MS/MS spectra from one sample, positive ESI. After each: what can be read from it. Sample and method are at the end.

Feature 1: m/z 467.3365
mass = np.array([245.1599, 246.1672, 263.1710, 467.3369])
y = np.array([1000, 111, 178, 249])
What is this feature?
Ion formula C26H44N4NaO2+; adduct and structure open. This ion alone may not settle the call. Some main peaks are unassigned, so the spectrum may be mixed. RT 6.9 min.

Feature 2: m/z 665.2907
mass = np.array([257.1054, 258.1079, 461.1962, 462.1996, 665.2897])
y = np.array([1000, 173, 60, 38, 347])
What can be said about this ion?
Tentative composition C40H37N6O4+. RT 15.5 min.
Candidates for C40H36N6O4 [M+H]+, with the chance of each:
  Asperazine, O=C1NC(Cc2c[nH]c3c(C45CC6C(=O)NC(Cc7ccccc7)C(=O)N6C4Nc4ccccc45)cccc23)C(=O)NC1Cc1ccccc1 (0.16)
  Luchunazine D, O=C1NC(Cc2c(-c3cccc4c(CC5NC(=O)C(Cc6ccccc6)NC5=O)c[nH]c34)[nH]c3ccccc23)C(=O)NC1Cc1ccccc1 (0.14)
  O=C1NC(Cc2c[nH]c3c(-n4cc(CC5NC(=O)C(Cc6ccccc6)NC5=O)c5ccccc54)cccc23)C(=O)NC1Cc1ccccc1 (in silico) (0.03)
  other (0.67)

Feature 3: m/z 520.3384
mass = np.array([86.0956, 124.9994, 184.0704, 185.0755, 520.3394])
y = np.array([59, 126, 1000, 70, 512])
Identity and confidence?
Tentative composition C26H51NO7P+. A better scan would help confirm this. RT 17.4 min.

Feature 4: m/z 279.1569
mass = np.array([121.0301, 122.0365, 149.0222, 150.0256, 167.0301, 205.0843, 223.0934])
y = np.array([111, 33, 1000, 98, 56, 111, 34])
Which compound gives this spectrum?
Tentatively Dibutyl phthalate, CCCCOC(=O)c1ccccc1C(=O)OCCCC or a related isomer (C16H22O4, [M+H]+). Class: Benzene and substituted derivatives. RT 17.8 min.
Candidates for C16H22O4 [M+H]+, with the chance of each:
  Dibutyl phthalate, CCCCOC(=O)c1ccccc1C(=O)OCCCC (0.52)
  Diisobutyl phthalate, CC(C)COC(=O)c1ccccc1C(=O)OCC(C)C (0.15)
  MEHP, CCCCC(CC)COC(=O)c1ccccc1C(=O)O (0.03)
  other (0.30)
Peak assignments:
  205.0843 = C12H13O3+ (C4H10O lost)
  149.0222 = C8H5O3+ (C8H18O lost)
  121.0301 = C7H5O2+ (C9H18O2 lost)

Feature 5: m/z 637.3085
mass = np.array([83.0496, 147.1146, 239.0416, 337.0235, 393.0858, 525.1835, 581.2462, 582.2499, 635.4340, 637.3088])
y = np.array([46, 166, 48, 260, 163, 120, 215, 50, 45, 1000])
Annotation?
Likely formula C33H50O8P2 ([M+H]+, ion C33H51O8P2+). RT 18.2 min.
Candidates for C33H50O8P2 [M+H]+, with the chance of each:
  CC(C)(C)c1ccc(OP2(=O)OCC3(CO2)COP(=O)(Oc2ccc(C(C)(C)C)cc2C(C)(C)C)OC3)c(C(C)(C)C)c1 (0.48)
  other (0.52)
Peak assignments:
  637.3088 = C33H51O8P2+ precursor
  581.2462 = C29H43O8P2+ (C4H8 lost)
  525.1835 = C25H35O8P2+ (C8H16 lost)
  393.0858 = C15H23O8P2+
  83.0496 = C5H7O+

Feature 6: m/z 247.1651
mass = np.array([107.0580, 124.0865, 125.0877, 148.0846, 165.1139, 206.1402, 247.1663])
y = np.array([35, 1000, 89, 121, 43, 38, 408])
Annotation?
Tentative composition C12H19N6+. RT 21.9 min.
Peak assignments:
  247.1663 = C12H19N6+ precursor
  165.1139 = C8H13N4+ (C4H6N2 lost)
  124.0865 = C6H10N3+ (C6H9N3 lost)

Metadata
Organisms in the study include: Eurotium cristatum, Cladosporium tenuissimum, Penicillium sp., Penicillium oxalicum
Medium: potato dextrose agar
Treatment: EGCG bioconversion by fungus
Project: 15 fungal isolates bioconversion EGCG
